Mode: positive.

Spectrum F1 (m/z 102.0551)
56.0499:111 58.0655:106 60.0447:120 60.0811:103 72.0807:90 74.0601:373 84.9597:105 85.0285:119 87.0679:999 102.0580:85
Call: Losses from the precursor: CO to 74.0601. Ion C4H8NO2+, likely [M+H]+ of C4H7NO2; structure open. The spectrum may be mixed. Retention time: 819 s. CE 32.

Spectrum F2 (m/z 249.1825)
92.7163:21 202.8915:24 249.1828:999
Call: Likely inorganic or metal-containing ion. This scan alone may not settle the call. Estimated probability 0.78. Retention time: 814 s. CE 32.

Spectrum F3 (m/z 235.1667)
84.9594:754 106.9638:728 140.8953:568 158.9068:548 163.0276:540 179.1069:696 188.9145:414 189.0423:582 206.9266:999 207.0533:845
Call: Formula: undetermined. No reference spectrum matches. The spectrum may be mixed. Retention time: 821 s. CE 32.

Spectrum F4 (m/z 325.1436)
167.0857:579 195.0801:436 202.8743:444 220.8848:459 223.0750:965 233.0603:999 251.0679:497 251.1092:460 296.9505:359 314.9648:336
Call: Assigned ions: 223.0750 C15H11O2+, 195.0801 C14H11O+, 167.0857 C13H11+. Ion C20H21O4+, likely [M+H]+ of C20H20O4; structure open. Some main peaks are unassigned, so the spectrum may be mixed. The spectrum may be mixed. Retention time: 815 s. CE 32.

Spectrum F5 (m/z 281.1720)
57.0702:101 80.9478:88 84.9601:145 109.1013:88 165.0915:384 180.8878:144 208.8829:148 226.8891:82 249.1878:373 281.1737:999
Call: Fragments with one fitting formula: 109.1013 C8H13+, 57.0702 C4H9+. Formula: undetermined. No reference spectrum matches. Retention time: 814 s. CE 32.

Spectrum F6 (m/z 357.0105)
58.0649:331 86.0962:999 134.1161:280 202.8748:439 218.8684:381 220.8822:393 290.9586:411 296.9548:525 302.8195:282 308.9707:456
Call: Likely inorganic or metal-containing ion. Estimated probability 0.80. Retention time: 825 s. CE 32.

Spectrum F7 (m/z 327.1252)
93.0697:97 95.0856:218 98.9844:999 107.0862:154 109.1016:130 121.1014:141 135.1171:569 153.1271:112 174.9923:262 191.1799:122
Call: Fragments with one fitting formula: 135.1171 C10H15+, 121.1014 C9H13+, 109.1016 C8H13+, 107.0862 C8H11+, 95.0856 C7H11+. Formula: undetermined. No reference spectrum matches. Retention time: 814 s. CE 32.

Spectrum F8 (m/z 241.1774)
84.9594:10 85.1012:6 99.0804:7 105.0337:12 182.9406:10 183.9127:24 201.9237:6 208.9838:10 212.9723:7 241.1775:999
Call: Fragments with one fitting formula: 85.1012 C6H13+. Formula: undetermined. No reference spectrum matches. Retention time: 815 s. CE 32.

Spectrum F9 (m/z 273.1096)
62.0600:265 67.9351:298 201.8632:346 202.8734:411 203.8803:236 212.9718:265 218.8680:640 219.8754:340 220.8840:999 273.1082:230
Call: Likely inorganic or metal-containing ion. Estimated probability 0.80. The spectrum may be mixed. Retention time: 823 s. CE 32.

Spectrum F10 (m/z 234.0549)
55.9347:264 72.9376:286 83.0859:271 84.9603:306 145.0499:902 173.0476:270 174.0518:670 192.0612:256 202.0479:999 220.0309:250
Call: Fragments with one fitting formula: 145.0499 C6H9O4+, 83.0859 C6H11+. Formula: undetermined. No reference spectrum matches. The spectrum may be mixed. Retention time: 820 s. CE 32.

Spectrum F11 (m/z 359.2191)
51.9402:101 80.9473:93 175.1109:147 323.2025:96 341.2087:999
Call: Losses from the precursor: H2O to 341.2087. Formula: undetermined. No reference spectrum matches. Retention time: 820 s. CE 32.

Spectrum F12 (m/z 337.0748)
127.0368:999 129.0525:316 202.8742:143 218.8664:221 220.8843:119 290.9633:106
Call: Candidate ion formulas, none certain: C10H18NaO11+ (score 0.09, explains 51%). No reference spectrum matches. The spectrum may be mixed. Retention time: 826 s. CE 32.

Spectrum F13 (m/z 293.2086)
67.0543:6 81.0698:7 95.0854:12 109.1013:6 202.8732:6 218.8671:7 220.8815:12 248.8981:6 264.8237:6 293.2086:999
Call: Likely inorganic or metal-containing ion. This scan alone may not settle the call. Estimated probability 0.78. Retention time: 818 s. CE 32.

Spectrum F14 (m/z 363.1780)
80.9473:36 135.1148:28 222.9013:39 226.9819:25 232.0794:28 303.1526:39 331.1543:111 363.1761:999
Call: Composition C18H28NaO6+; not identified further. This scan alone may not settle the call. Retention time: 814 s. CE 32.

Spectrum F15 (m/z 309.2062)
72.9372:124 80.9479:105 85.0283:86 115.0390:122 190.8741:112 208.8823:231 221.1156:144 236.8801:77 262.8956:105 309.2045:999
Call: Fragments with one fitting formula: 115.0390 C5H7O3+, 85.0283 C4H5O2+. Formula: undetermined. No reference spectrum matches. The spectrum may be mixed. Retention time: 820 s. CE 32.

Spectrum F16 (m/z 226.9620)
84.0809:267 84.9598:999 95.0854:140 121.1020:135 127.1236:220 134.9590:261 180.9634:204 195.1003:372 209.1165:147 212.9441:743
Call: Formula: undetermined. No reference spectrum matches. The spectrum may be mixed. Retention time: 823 s. CE 32.

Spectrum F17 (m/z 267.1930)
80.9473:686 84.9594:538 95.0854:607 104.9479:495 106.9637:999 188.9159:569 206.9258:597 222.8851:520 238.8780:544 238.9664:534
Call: Likely inorganic or metal-containing ion. Estimated probability 0.80. The spectrum may be mixed. Retention time: 824 s. CE 32.

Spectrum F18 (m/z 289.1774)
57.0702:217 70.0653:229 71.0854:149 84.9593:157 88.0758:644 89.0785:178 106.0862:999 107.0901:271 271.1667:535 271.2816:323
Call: Losses from the precursor: H2O to 271.1667. Fragments with one fitting formula: 106.0862 C4H12NO2+, 88.0758 C4H10NO+, 71.0854 C5H11+, 70.0653 C4H8N+, 57.0702 C4H9+. Often a marker: 70.0653 (proline immonium); isomers are possible. Formula: undetermined. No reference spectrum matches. The spectrum may be mixed. Retention time: 824 s. CE 32.

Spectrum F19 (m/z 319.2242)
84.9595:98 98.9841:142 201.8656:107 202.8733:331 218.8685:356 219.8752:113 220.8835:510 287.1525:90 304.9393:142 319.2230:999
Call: Formula: undetermined. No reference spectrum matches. The spectrum may be mixed. Retention time: 818 s. CE 32.

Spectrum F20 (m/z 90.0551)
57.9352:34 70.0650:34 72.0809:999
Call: Best ion formula, uncertain: C3H8NO2+. Some main peaks are unassigned, so the spectrum may be mixed. The spectrum may be mixed. Retention time: 819 s. CE 32.

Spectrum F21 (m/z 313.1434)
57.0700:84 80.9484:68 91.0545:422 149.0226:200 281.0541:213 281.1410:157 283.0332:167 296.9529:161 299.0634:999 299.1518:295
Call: Fragments with one fitting formula: 91.0545 C7H7+, 57.0700 C4H9+. Often a marker: 91.0545 (benzyl or tropylium); isomers are possible. Formula: undetermined. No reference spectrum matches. The spectrum may be mixed. Retention time: 823 s. CE 32.

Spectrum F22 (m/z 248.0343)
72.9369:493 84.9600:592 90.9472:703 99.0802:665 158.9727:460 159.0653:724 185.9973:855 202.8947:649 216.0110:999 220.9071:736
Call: Likely inorganic or metal-containing ion. Estimated probability 0.80. Retention time: 815 s. CE 32.

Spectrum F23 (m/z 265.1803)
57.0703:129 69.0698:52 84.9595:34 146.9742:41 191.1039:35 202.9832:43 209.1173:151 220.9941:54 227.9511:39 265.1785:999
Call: Losses from the precursor: C4H8 to 209.1173. Best ion formula, uncertain: C16H25O3+. The call may need more than this one scan. Retention time: 820 s. CE 32.

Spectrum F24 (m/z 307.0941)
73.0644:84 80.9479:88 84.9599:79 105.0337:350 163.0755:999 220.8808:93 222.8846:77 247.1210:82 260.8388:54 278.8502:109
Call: Candidate ion formulas, none certain: C12H20O7P+ (score 0.50, explains 43%). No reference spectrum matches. Retention time: 821 s. CE 32.

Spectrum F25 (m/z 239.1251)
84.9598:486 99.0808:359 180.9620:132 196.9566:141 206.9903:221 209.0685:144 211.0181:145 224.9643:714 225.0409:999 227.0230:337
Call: Likely metal adduct ion. Estimated probability 0.93. The spectrum may be mixed. Retention time: 825 s. CE 32.

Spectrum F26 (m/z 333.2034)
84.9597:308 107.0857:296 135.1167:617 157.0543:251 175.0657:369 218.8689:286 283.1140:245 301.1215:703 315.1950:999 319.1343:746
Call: Fragments with one fitting formula: 135.1167 C10H15+, 107.0857 C8H11+. Formula: undetermined. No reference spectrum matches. Retention time: 814 s. CE 32.

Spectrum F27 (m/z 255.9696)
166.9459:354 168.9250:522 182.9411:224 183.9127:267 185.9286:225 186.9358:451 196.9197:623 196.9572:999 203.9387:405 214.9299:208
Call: Likely inorganic or metal-containing ion. Estimated probability 0.80. The spectrum may be mixed. Retention time: 817 s. CE 32.

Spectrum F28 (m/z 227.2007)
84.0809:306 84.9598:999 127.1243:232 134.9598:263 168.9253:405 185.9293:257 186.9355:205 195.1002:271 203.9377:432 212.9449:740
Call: Formula: undetermined. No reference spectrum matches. The spectrum may be mixed. Retention time: 822 s. CE 32.

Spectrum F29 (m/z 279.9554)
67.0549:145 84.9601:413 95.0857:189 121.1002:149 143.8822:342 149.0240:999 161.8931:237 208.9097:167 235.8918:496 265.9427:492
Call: Likely inorganic or metal-containing ion. This scan alone may not settle the call. Estimated probability 0.78. The spectrum may be mixed. Retention time: 822 s. CE 32.

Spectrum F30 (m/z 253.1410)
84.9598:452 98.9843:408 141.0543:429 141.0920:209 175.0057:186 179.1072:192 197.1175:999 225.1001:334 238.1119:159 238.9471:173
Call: Formula: undetermined. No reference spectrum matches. The spectrum may be mixed. Retention time: 820 s. CE 32.

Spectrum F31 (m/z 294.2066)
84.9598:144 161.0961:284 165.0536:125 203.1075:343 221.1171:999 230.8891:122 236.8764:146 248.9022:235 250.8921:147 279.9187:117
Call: Fragments: 221.1171 C13H17O3+, 161.0961 C11H13O+. Composition C17H28NO3+; not identified further. Retention time: 814 s. CE 32.

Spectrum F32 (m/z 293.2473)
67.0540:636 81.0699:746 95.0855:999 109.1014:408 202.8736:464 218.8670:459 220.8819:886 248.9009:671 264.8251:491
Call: Fragments: 95.0855 C7H11+, 81.0699 C6H9+, 67.0540 C5H7+. A weak lead: FA 19:3, C19H32O2, [M+H]+. The spectrum may be mixed. Retention time: 818 s. CE 32.

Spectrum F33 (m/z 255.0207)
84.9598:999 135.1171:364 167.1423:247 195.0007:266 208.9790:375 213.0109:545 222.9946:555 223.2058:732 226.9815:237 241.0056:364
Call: Losses from the precursor: CH4O to 222.9946, C2H2O to 213.0109, C2H6O to 208.9790. Formula: undetermined. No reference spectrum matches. The spectrum may be mixed. Retention time: 814 s. CE 32.

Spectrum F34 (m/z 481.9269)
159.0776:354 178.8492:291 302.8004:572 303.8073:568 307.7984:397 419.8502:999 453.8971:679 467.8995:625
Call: Likely inorganic or metal-containing ion. Estimated probability 0.65. Retention time: 823 s. CE 32.

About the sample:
Organism: Homo sapiens
Instrument: Thermo Q Exactive HF-X Orbitrap
Material: seminal plasma
Clinical group: low semen quality
Birth outcome: Live birth
Sample: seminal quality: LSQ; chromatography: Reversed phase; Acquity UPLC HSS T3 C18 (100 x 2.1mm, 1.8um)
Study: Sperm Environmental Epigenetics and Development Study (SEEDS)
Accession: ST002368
